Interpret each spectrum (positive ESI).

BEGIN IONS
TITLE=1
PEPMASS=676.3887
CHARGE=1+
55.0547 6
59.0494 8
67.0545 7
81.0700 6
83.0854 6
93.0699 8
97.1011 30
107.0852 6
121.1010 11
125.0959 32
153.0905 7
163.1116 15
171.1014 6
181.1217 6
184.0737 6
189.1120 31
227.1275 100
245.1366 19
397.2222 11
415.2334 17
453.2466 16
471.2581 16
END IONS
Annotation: Ranked ion formulas (unconfirmed): C33H58NO13+ 0.47. Low-mass fragments fit 171.1014 C9H15O3+, 163.1116 C11H15O+, 125.0959 C8H13O+, 121.1010 C9H13+, 107.0852 C8H11+, 97.1011 C7H13+, 93.0699 C7H9+, 83.0854 C6H11+, 81.0700 C6H9+, 67.0545 C5H7+, 59.0494 C3H7O+. Elutes at 5.6 min.

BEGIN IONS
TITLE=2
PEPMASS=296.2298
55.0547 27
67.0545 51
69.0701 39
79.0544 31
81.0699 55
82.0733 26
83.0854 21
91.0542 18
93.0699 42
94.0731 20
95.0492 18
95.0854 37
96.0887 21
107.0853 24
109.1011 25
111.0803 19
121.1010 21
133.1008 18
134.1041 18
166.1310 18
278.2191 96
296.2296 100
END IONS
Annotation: The ion is C18H31O3+. The selected precursor is its M+1 isotope peak. Elutes at 5.6 min.

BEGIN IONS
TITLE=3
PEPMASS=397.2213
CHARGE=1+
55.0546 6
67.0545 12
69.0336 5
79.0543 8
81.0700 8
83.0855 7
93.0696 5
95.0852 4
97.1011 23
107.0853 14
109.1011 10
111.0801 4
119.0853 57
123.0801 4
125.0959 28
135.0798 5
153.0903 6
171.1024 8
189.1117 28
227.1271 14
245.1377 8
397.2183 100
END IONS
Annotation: Ranked ion formulas (unconfirmed): C21H33O7+ 0.75. If right, neutral C21H32O7, [M+H]+. Under C21H33O7+: main product ions: 245.1377 C12H21O5+, 227.1271 C12H19O4+, 189.1117 C9H17O4+, 153.0903 C9H13O2+, 135.0798 C9H11O+, 125.0959 C8H13O+, 123.0801 C8H11O+, 119.0853 C9H11+, 111.0801 C7H11O+, 109.1011 C8H13+, 107.0853 C8H11+, 97.1011 C7H13+, 95.0852 C7H11+, 93.0696 C7H9+, 83.0855 C6H11+, 81.0700 C6H9+, 79.0543 C6H7+, 69.0336 C4H5O+, 67.0545 C5H7+, 55.0546 C4H7+. Elutes at 5.7 min.

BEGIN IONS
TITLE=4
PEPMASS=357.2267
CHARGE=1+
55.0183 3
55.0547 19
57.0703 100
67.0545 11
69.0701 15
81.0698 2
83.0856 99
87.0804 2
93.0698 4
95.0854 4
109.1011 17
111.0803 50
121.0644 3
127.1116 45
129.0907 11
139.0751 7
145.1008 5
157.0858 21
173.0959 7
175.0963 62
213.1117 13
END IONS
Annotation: Ion formula probably C19H33O6+. Elutes at 5.7 min.
Peak assignments: 213.1117 C11H17O4+ | 175.0963 C8H15O4+ | 173.0959 C12H13O+ | 157.0858 C8H13O3+ | 145.1008 C11H13+ | 139.0751 C8H11O2+ | 129.0907 C7H13O2+ | 127.1116 C8H15O+ | 111.0803 C7H11O+ | 109.1011 C8H13+ | 95.0854 C7H11+ | 83.0856 C6H11+ | 69.0701 C5H9+ | 67.0545 C5H7+ | 57.0703 C4H9+ | 55.0547 C4H7+

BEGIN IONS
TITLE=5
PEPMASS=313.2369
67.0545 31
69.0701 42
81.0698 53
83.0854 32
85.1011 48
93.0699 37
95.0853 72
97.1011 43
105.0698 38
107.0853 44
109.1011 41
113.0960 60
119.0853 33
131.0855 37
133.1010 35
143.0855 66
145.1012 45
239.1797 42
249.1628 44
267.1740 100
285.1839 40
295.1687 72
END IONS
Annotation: The ion is C18H33O4+. A better scan would help confirm this. Elutes at 5.7 min.
Peak assignments: 145.1012 C11H13+ | 143.0855 C11H11+ | 133.1010 C10H13+ | 131.0855 C10H11+ | 119.0853 C9H11+ | 113.0960 C7H13O+ | 109.1011 C8H13+ | 107.0853 C8H11+ | 105.0698 C8H9+ | 97.1011 C7H13+ | 95.0853 C7H11+ | 93.0699 C7H9+ | 85.1011 C6H13+ | 83.0854 C6H11+ | 81.0698 C6H9+ | 69.0701 C5H9+ | 67.0545 C5H7+

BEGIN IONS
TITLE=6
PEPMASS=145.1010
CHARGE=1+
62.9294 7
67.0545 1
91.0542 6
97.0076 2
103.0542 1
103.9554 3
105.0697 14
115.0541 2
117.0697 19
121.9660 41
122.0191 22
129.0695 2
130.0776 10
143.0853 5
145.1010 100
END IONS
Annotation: The ion is C11H13+. A better scan would help confirm this. Elutes at 5.7 min.

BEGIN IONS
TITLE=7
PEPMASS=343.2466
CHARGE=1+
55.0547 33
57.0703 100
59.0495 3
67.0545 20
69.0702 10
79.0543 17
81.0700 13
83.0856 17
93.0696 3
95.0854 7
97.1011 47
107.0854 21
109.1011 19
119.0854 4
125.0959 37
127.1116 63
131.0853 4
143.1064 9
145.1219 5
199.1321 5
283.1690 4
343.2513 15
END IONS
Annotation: Ion formula probably C19H35O5+. Elutes at 5.7 min.
Peak assignments: 343.2513 C19H35O5+ precursor | 199.1321 C11H19O3+ | 145.1219 C8H17O2+ | 143.1064 C8H15O2+ | 127.1116 C8H15O+ | 125.0959 C8H13O+ | 109.1011 C8H13+ | 107.0854 C8H11+ | 97.1011 C7H13+ | 95.0854 C7H11+ | 83.0856 C6H11+ | 81.0700 C6H9+ | 79.0543 C6H7+ | 69.0702 C5H9+ | 67.0545 C5H7+ | 57.0703 C4H9+ | 55.0547 C4H7+

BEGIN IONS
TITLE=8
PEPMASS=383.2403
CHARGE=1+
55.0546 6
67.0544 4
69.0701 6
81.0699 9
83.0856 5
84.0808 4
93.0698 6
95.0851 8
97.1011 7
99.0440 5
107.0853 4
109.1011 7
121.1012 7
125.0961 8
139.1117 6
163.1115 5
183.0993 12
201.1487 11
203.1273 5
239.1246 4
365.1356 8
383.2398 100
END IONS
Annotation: Low-mass fragments fit 163.1115 C11H15O+, 139.1117 C9H15O+, 125.0961 C8H13O+, 121.1012 C9H13+, 109.1011 C8H13+, 107.0853 C8H11+, 99.0440 C5H7O2+, 97.1011 C7H13+, 95.0851 C7H11+, 93.0698 C7H9+, 84.0808 C5H10N+, 83.0856 C6H11+, 81.0699 C6H9+, 69.0701 C5H9+, 67.0544 C5H7+, 55.0546 C4H7+. Often a marker: 84.0808 (lysine or pipecolate immonium); isomers are possible. Elutes at 5.7 min.

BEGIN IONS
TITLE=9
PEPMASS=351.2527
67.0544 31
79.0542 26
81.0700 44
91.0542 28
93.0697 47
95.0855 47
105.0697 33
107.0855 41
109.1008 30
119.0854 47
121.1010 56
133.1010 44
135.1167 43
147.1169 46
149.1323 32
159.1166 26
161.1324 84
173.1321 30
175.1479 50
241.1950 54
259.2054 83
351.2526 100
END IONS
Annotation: Likely the lipid MG 18:4 (C21H34O4, [M+H]+). Elutes at 5.7 min.
Peak assignments: 351.2526 C21H35O4+ precursor | 259.2054 C18H27O+ loss of C3H8O3 | 241.1950 C18H25+ | 175.1479 C13H19+ | 173.1321 C13H17+ | 161.1324 C12H17+ | 159.1166 C12H15+ | 149.1323 C11H17+ | 147.1169 C11H15+ | 135.1167 C10H15+ | 133.1010 C10H13+ | 121.1010 C9H13+ | 119.0854 C9H11+ | 109.1008 C8H13+ | 107.0855 C8H11+ | 105.0697 C8H9+ | 95.0855 C7H11+ | 93.0697 C7H9+ | 91.0542 C7H7+ | 81.0700 C6H9+ | 79.0542 C6H7+ | 67.0544 C5H7+

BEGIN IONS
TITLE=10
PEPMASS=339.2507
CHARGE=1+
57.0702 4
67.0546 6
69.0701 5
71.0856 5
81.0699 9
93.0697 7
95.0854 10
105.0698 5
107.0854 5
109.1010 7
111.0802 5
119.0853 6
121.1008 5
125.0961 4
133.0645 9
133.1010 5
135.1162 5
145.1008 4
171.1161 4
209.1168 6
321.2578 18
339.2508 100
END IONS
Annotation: Low-mass fragments fit 135.1162 C10H15+, 133.1010 C10H13+, 125.0961 C8H13O+, 121.1008 C9H13+, 119.0853 C9H11+, 111.0802 C7H11O+, 109.1010 C8H13+, 107.0854 C8H11+, 105.0698 C8H9+, 95.0854 C7H11+, 93.0697 C7H9+, 81.0699 C6H9+, 71.0856 C5H11+, 69.0701 C5H9+, 67.0546 C5H7+, 57.0702 C4H9+. Elutes at 5.8 min.

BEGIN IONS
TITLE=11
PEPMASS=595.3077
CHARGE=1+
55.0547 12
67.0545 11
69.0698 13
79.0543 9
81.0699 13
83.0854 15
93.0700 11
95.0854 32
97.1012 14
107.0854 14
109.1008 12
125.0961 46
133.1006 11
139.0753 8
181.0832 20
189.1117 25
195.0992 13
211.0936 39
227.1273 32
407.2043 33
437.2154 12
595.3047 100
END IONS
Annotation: Ranked ion formulas (unconfirmed): C29H48NaO11+ 0.19. Low-mass fragments fit 139.0753 C8H11O2+, 133.1006 C10H13+, 125.0961 C8H13O+, 109.1008 C8H13+, 107.0854 C8H11+, 97.1012 C7H13+, 95.0854 C7H11+, 93.0700 C7H9+, 83.0854 C6H11+, 81.0699 C6H9+, 79.0543 C6H7+, 69.0698 C5H9+, 67.0545 C5H7+. Elutes at 5.8 min.

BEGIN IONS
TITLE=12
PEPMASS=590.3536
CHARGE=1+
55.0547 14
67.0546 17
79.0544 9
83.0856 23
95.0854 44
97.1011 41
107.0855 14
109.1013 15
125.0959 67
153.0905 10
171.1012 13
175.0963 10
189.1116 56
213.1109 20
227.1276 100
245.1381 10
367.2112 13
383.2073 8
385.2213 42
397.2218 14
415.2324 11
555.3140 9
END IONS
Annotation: Ranked ion formulas (unconfirmed): C29H52NO11+ 0.49. Low-mass fragments fit 171.1012 C9H15O3+, 125.0959 C8H13O+, 109.1013 C8H13+, 107.0855 C8H11+, 97.1011 C7H13+, 95.0854 C7H11+, 83.0856 C6H11+, 79.0544 C6H7+. Elutes at 5.8 min.

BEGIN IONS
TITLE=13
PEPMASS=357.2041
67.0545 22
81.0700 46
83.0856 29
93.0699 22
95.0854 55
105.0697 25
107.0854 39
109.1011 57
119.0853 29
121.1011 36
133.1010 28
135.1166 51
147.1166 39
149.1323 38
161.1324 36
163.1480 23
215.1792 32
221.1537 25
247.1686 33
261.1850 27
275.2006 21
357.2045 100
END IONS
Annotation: Ion C20H30NaO4+, likely [M+Na]+ of C20H30O4; structure open. Elutes at 5.8 min.
Peak assignments: 357.2045 C20H30NaO4+ precursor | 275.2006 C18H27O2+ loss of C2H3NaO2 | 261.1850 C17H25O2+ loss of C3H5NaO2 | 247.1686 C16H23O2+ | 221.1537 C14H21O2+ | 215.1792 C16H23+ | 163.1480 C12H19+ | 161.1324 C12H17+ | 149.1323 C11H17+ | 147.1166 C11H15+ | 135.1166 C10H15+ | 133.1010 C10H13+ | 121.1011 C9H13+ | 119.0853 C9H11+ | 109.1011 C8H13+ | 107.0854 C8H11+ | 105.0697 C8H9+ | 95.0854 C7H11+ | 93.0699 C7H9+ | 83.0856 C6H11+ | 81.0700 C6H9+ | 67.0545 C5H7+

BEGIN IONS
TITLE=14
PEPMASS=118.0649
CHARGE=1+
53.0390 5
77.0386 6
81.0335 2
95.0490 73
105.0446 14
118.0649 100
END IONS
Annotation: Ion formula probably C8H8N+. Elutes at 5.8 min.

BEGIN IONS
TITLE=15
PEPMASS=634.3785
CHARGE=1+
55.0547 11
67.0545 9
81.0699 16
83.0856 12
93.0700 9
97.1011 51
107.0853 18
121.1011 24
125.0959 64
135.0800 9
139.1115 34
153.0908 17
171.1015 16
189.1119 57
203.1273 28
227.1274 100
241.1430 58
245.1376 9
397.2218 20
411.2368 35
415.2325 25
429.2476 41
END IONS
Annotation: Ion formula probably C31H56NO12+. Elutes at 5.8 min.
Peak assignments: 429.2476 C22H37O8+ | 415.2325 C21H35O8+ | 411.2368 C22H35O7+ | 397.2218 C21H33O7+ | 245.1376 C12H21O5+ | 241.1430 C13H21O4+ | 227.1274 C12H19O4+ | 203.1273 C10H19O4+ | 189.1119 C9H17O4+ | 171.1015 C9H15O3+ | 153.0908 C9H13O2+ | 139.1115 C9H15O+ | 135.0800 C9H11O+ | 125.0959 C8H13O+ | 121.1011 C9H13+ | 107.0853 C8H11+ | 97.1011 C7H13+ | 93.0700 C7H9+ | 83.0856 C6H11+ | 81.0699 C6H9+ | 67.0545 C5H7+ | 55.0547 C4H7+

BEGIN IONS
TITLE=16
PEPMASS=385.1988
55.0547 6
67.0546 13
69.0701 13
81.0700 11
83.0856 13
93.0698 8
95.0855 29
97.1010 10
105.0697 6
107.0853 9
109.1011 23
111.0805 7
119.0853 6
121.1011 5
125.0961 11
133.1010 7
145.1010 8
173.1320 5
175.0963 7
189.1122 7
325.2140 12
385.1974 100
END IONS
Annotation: Ion formula probably C21H30NaO5+. A better scan would help confirm this. Elutes at 5.8 min.
Peak assignments: 385.1974 C21H30NaO5+ precursor | 189.1122 C9H17O4+ | 175.0963 C8H15O4+ | 173.1320 C13H17+ | 145.1010 C11H13+ | 133.1010 C10H13+ | 125.0961 C8H13O+ | 121.1011 C9H13+ | 119.0853 C9H11+ | 111.0805 C7H11O+ | 109.1011 C8H13+ | 107.0853 C8H11+ | 105.0697 C8H9+ | 97.1010 C7H13+ | 95.0855 C7H11+ | 93.0698 C7H9+ | 83.0856 C6H11+ | 81.0700 C6H9+ | 69.0701 C5H9+ | 67.0546 C5H7+ | 55.0547 C4H7+

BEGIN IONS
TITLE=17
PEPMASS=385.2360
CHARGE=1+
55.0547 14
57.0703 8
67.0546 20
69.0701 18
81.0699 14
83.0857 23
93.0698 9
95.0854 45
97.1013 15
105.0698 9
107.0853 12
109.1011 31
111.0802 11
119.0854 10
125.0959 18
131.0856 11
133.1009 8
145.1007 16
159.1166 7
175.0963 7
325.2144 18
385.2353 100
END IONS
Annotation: Ion formula probably C22H34NaO4+. Elutes at 5.8 min.
Peak assignments: 385.2353 C22H34NaO4+ precursor | 325.2144 C20H30NaO2+ loss of C2H4O2 | 175.0963 C8H15O4+ | 159.1166 C12H15+ | 145.1007 C11H13+ | 133.1009 C10H13+ | 131.0856 C10H11+ | 125.0959 C8H13O+ | 119.0854 C9H11+ | 111.0802 C7H11O+ | 109.1011 C8H13+ | 107.0853 C8H11+ | 105.0698 C8H9+ | 97.1013 C7H13+ | 95.0854 C7H11+ | 93.0698 C7H9+ | 83.0857 C6H11+ | 81.0699 C6H9+ | 69.0701 C5H9+ | 67.0546 C5H7+ | 57.0703 C4H9+ | 55.0547 C4H7+

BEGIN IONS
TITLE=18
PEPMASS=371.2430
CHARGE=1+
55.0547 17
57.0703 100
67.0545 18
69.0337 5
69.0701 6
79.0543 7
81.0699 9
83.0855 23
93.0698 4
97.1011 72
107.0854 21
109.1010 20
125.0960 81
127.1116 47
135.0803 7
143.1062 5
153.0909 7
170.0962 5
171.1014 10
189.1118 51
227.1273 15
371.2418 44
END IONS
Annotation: Ion formula probably C20H35O6+. Elutes at 5.8 min.
Peak assignments: 371.2418 C20H35O6+ precursor | 227.1273 C12H19O4+ | 189.1118 C9H17O4+ | 171.1014 C9H15O3+ | 153.0909 C9H13O2+ | 143.1062 C8H15O2+ | 135.0803 C9H11O+ | 127.1116 C8H15O+ | 125.0960 C8H13O+ | 109.1010 C8H13+ | 107.0854 C8H11+ | 97.1011 C7H13+ | 93.0698 C7H9+ | 83.0855 C6H11+ | 81.0699 C6H9+ | 79.0543 C6H7+ | 69.0701 C5H9+ | 69.0337 C4H5O+ | 67.0545 C5H7+ | 57.0703 C4H9+ | 55.0547 C4H7+

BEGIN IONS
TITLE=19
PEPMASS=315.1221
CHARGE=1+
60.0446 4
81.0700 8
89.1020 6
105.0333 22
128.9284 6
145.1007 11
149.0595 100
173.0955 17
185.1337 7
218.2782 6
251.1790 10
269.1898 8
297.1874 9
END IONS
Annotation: [M+H]+ of C18H18O5; best candidate, uncertain: Diethylene glycol dibenzoate, O=C(OCCOCCOC(=O)c1ccccc1)c1ccccc1. Elutes at 5.8 min.
Peak assignments: 173.0955 C12H13O+ | 149.0595 C9H9O2+ | 145.1007 C11H13+ | 105.0333 C7H5O+ | 81.0700 C6H9+
Possible structures for C18H18O5 [M+H]+ (probability): Diethylene glycol dibenzoate, O=C(OCCOCCOC(=O)c1ccccc1)c1ccccc1, p=61% | something else, p=39%

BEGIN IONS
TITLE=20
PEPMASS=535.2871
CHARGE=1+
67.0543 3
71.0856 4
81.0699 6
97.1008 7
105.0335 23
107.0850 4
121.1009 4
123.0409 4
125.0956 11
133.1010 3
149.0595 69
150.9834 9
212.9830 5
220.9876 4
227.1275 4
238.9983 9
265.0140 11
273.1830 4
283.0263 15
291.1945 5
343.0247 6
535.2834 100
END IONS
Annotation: Low-mass fragments fit 133.1010 C10H13+, 125.0956 C8H13O+, 121.1009 C9H13+, 107.0850 C8H11+, 97.1008 C7H13+, 81.0699 C6H9+, 71.0856 C5H11+. Elutes at 5.8 min.

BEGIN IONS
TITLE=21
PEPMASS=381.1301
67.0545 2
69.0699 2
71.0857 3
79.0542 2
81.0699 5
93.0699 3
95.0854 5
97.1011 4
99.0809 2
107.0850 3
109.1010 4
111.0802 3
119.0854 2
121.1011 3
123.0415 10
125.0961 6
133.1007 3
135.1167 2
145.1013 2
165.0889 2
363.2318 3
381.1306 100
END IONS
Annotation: Ion formula probably C20H22NaO6+. Elutes at 5.9 min.
Peak assignments: 381.1306 C20H22NaO6+ precursor | 165.0889 C8H14NaO2+ | 145.1013 C11H13+ | 135.1167 C10H15+ | 133.1007 C10H13+ | 125.0961 C8H13O+ | 123.0415 C5H8NaO2+ | 121.1011 C9H13+ | 119.0854 C9H11+ | 111.0802 C7H11O+ | 109.1010 C8H13+ | 107.0850 C8H11+ | 99.0809 C6H11O+ | 97.1011 C7H13+ | 95.0854 C7H11+ | 93.0699 C7H9+ | 81.0699 C6H9+ | 79.0542 C6H7+ | 71.0857 C5H11+ | 69.0699 C5H9+ | 67.0545 C5H7+

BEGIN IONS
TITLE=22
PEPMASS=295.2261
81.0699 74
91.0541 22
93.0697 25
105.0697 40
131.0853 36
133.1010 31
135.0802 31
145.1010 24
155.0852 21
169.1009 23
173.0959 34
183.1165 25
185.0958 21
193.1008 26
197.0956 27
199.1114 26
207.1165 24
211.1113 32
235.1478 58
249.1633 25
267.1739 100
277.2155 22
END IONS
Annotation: Ion formula probably C18H31O3+. Elutes at 5.9 min.

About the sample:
Source given for the study: environmental samples
Instrument: Q Exactive
This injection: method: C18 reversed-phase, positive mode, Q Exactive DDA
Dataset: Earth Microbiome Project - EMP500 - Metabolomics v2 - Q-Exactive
